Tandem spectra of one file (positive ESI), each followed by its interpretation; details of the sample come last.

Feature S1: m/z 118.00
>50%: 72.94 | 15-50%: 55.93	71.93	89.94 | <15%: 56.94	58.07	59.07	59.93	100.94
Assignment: Likely inorganic or metal-containing ion. This scan alone may not settle the call. Elutes at 1192 s.

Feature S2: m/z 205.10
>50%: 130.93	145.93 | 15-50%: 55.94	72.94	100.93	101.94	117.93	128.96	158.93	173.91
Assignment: Likely inorganic or metal-containing ion. This scan alone may not settle the call. Elutes at 1192 s.

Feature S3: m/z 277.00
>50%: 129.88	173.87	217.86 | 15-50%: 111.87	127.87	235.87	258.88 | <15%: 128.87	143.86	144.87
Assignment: Likely inorganic or metal-containing ion. This scan alone may not settle the call. Elutes at 1192 s.

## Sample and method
Instrument: ABI Sciex 5600 TripleTOF
This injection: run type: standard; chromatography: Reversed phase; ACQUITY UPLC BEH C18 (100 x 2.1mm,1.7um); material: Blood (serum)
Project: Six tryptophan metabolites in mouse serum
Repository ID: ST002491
